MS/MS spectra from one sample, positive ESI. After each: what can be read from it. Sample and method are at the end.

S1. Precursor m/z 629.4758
67.0543   100.0 "C5H7+"
81.0699   97.5 "C6H9+"
629.4768   90.7 "C39H65O6+ (precursor)"
93.0699   67.0 "C7H9+"
95.0855   65.7 "C7H11+"
105.0699   62.7 "C8H9+"
131.0855   59.6 "C10H11+"
79.0542   59.5 "C6H7+"
91.0542   58.8 "C7H7+"
55.0546   57.7 "C4H7+"
119.0854   47.3 "C9H11+"
145.1011   44.3 "C11H13+"
69.0699   43.0 "C5H9+"
107.0855   40.6 "C8H11+"
117.0698   33.1 "C9H9+"
83.0855   31.2 "C6H11+"
109.1011   29.9 "C8H13+"
143.0855   26.2 "C11H11+"
133.1012   26.1 "C10H13+"
121.1010   25.2
97.1012   24.9 "C7H13+"
129.0698   24.7 "C10H9+"
159.1168   24.3 "C12H15+"
157.1012   22.9 "C12H13+"
71.0855   22.0 "C5H11+"
161.1324   21.0 "C12H17+"
147.1168   20.7 "C11H15+"
135.1167   17.1 "C10H15+"
171.1170   16.7 "C13H15+"
173.1323   16.7 "C13H17+"
537.4291   15.6 "C36H57O3+"
187.1481   15.5 "C14H19+"
125.0961   15.3 "C8H13O+"
199.1482   14.8 "C15H19+"
155.0855   14.3 "C12H11+"
57.0702   14.0 "C4H9+"
ID: Tentative composition C39H65O6+. This ion alone may not settle the call. tR 173 s.

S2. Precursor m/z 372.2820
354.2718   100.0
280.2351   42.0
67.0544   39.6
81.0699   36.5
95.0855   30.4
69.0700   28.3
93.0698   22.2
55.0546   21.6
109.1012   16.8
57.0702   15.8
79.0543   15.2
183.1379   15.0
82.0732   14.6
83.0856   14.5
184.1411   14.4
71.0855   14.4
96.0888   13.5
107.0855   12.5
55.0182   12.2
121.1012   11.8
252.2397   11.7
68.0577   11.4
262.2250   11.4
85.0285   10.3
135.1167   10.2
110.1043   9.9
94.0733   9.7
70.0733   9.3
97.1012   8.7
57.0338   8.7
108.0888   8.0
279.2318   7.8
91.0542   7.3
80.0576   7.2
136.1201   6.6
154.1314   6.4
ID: Ion formula C21H39O5+; adduct and structure open. The selected precursor is its M+1 isotope peak. tR 178 s.

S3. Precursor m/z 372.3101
354.2714   100.0
81.0699   72.4 "C6H9+"
67.0543   71.9 "C5H7+"
95.0855   61.7 "C7H11+"
93.0699   45.0 "C7H9+"
69.0700   41.5 "C5H9+"
280.2347   41.2
55.0546   40.1 "C4H7+"
79.0543   37.6 "C6H7+"
109.1012   34.5 "C8H13+"
83.0854   31.6 "C6H11+"
85.0284   29.9 "C4H5O2+"
71.0855   27.7 "C5H11+"
121.1011   26.1
107.0855   26.0 "C8H11+"
372.3129   24.3 "C21H42NO4+ (precursor)"
97.1011   22.2 "C7H13+"
96.0889   20.3
57.0702   19.0 "C4H9+"
91.0537   17.8 "C7H7+"
184.1414   17.8
262.2251   17.2
82.0731   17.1
183.1379   16.7 "C11H19O2+"
94.0732   16.4
135.1171   15.6 "C10H15+"
119.0854   15.3 "C9H11+"
55.0182   15.1 "C3H3O+"
110.1046   14.1
123.1167   14.0 "C9H15+"
280.2638   13.8 "C18H34NO+"
57.0337   13.6 "C3H5O+"
108.0889   13.5
68.0576   13.4
136.1206   12.5
294.2431   12.0 "C18H32NO2+"
ID: Tentative composition C21H42NO4+. tR 181 s.

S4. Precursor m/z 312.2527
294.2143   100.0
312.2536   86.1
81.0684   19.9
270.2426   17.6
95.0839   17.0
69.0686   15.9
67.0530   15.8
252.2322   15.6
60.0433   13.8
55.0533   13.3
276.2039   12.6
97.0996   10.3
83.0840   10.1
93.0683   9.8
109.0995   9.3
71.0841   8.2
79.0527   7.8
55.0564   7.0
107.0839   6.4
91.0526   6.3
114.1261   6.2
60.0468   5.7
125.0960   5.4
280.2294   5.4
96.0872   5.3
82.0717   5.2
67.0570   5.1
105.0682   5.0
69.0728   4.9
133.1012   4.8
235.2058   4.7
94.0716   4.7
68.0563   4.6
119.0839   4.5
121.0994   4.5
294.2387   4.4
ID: Ion formula C18H34NO3+; adduct and structure open. This scan alone may not settle the call. tR 181 s.

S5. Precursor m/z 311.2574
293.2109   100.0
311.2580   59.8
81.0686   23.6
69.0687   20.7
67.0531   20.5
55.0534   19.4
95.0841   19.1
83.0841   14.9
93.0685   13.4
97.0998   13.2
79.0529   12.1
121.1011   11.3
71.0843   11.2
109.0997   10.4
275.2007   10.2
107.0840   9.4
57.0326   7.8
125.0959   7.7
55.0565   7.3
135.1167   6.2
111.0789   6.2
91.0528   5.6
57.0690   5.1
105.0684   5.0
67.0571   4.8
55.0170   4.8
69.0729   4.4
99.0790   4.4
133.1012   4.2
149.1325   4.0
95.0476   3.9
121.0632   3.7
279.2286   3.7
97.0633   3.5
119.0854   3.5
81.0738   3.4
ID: Ion formula C19H35O3+; adduct and structure open. This scan alone may not settle the call. tR 186 s.

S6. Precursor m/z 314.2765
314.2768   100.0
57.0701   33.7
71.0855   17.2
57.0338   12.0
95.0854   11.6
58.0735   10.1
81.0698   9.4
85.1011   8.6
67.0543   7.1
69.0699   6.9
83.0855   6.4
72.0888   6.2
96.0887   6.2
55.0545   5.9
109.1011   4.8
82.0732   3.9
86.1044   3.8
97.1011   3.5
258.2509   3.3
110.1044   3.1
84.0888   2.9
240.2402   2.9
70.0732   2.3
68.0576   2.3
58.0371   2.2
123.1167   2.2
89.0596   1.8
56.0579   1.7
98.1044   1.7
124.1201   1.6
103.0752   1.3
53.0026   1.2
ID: Ion C19H37O3+, likely [M+H]+ of C19H36O3; structure open. The selected precursor is its M+1 isotope peak. tR 190 s.

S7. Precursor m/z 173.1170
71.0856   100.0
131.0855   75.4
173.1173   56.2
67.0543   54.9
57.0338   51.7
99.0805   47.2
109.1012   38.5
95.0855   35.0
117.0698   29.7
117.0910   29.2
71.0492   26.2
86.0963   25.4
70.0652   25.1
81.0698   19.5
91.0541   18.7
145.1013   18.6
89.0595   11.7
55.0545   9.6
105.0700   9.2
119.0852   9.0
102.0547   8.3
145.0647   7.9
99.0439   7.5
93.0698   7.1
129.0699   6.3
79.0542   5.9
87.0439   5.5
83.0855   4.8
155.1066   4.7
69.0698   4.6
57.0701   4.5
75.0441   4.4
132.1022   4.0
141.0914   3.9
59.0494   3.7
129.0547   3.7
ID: Neutral losses: CH2O2 + H2O to 109.1012. Fragments with one fitting formula: 117.0910 C6H13O2+, 109.1012 C8H13+, 102.0547 C4H8NO2+, 99.0805 C6H11O+, 99.0439 C5H7O2+, 95.0855 C7H11+, 89.0595 C4H9O2+, 87.0439 C4H7O2+, 81.0698 C6H9+, 71.0856 C5H11+, 71.0492 C4H7O+, 67.0543 C5H7+, 57.0338 C3H5O+, 55.0545 C4H7+. tR 195 s.

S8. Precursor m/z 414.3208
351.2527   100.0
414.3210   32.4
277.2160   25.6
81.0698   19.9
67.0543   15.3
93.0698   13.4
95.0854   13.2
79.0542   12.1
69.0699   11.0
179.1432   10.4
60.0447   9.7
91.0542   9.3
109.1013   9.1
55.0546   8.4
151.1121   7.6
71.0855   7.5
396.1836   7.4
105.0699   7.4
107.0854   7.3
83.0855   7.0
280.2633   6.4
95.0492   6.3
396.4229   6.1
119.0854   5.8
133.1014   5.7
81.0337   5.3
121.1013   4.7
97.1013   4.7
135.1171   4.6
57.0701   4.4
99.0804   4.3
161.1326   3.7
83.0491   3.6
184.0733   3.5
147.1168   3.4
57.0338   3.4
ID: Ranked ion formulas (unconfirmed): C23H44NO5+ (89% of fragment height). If right, neutral C23H43NO5, [M+H]+. If C23H44NO5+: assigned ions: 351.2527 C21H35O4+, 280.2633 C18H34NO+, 179.1432 C12H19O+, 151.1121 C10H15O+, 135.1171 C10H15+, 133.1014 C10H13+, 119.0854 C9H11+, 109.1013 C8H13+, 107.0854 C8H11+, 105.0699 C8H9+, 99.0804 C6H11O+, 97.1013 C7H13+, 95.0854 C7H11+, 95.0492 C6H7O+, 93.0698 C7H9+, 91.0542 C7H7+, 83.0855 C6H11+, 81.0698 C6H9+, 81.0337 C5H5O+, 79.0542 C6H7+, 71.0855 C5H11+, 69.0699 C5H9+, 67.0543 C5H7+, 60.0447 C2H6NO+, 57.0701 C4H9+, 55.0546 C4H7+. tR 197 s.

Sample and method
Source: Mus musculus
MS platform: Q Exactive
Preparation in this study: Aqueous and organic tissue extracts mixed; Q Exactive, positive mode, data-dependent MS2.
Method: Q Exactive, positive mode, ddMS2
Material: oesophagus tissue
Extract: aqueous and organic extracts mixed
Data set: Mice GIMap Oesophagus Positive
MassIVE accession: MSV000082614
